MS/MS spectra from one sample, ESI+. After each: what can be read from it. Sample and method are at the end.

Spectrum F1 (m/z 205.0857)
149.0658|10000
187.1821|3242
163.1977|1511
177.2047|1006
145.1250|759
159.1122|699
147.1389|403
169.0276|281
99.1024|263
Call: Tentative composition C12H13O3+. This scan alone may not settle the call. Some main peaks are unassigned, so the spectrum may be mixed. Elutes at 10.3 min.

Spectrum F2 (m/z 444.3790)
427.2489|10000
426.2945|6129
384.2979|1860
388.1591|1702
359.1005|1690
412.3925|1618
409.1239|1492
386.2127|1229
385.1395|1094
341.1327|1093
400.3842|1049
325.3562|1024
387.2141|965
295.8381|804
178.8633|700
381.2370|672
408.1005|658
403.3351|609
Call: Likely siloxane background ion. This scan alone may not settle the call. Confidence 0.93. Elutes at 10.2 min.

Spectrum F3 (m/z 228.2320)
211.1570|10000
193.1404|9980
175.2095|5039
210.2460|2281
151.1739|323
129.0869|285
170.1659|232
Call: Tentative composition C14H30NO+. This scan alone may not settle the call. Some main peaks are unassigned, so the spectrum may be mixed. Elutes at 10.2 min.

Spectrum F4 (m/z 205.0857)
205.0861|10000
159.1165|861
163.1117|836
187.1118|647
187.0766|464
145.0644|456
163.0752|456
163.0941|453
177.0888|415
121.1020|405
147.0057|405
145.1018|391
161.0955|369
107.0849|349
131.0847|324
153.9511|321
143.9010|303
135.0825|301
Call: Tentative composition C12H13O3+. Elutes at 10.7 min.

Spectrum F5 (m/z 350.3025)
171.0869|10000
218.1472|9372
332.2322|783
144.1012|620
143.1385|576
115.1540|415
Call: Composition C20H41NNaO2+; not identified further. This ion alone may not settle the call. Elutes at 10.8 min.

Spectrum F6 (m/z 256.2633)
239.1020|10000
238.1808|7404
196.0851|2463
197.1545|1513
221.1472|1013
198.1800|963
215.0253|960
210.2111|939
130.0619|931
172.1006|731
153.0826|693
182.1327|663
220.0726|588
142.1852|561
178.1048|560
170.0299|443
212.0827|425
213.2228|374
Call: Tentative composition C16H34NO+. Some main peaks are unassigned, so the spectrum may be mixed. Elutes at 10.3 min.

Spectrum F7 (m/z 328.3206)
311.2944|10000 (C20H39O2+ (NH3 lost))
328.3209|5669 (C20H42NO2+ (precursor))
310.3104|3545 (C20H40NO+ (H2O lost))
95.0852|1357 (C7H11+)
109.1010|941 (C8H13+)
97.1008|660 (C7H13+)
123.1167|608 (C9H15+)
267.2683|486 (C18H35O+ (C2H7NO lost))
111.1167|388
137.1324|294
215.0700|291
Call: [M+H]+ of C20H41NO2; probably NAE 18:0, CCCCCCCCCCCCCCCCCC(=O)NCCO or a near isomer. Confidence 0.70. Elutes at 10.7 min.
Ranked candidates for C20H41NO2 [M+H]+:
  NAE 18:0, CCCCCCCCCCCCCCCCCC(=O)NCCO, p=0.70
  not listed, p=0.30

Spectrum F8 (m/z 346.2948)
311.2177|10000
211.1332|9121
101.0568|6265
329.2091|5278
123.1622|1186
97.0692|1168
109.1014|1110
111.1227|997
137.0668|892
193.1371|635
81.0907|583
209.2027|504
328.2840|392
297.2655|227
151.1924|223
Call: Tentative composition C19H40NO4+. Some main peaks are unassigned, so the spectrum may be mixed. Elutes at 10.1 min.

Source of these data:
Acquired on: LTQ Velos ETD
Run type: pooled QC
Method: lipidomics LC-MS/MS positive mode
Project: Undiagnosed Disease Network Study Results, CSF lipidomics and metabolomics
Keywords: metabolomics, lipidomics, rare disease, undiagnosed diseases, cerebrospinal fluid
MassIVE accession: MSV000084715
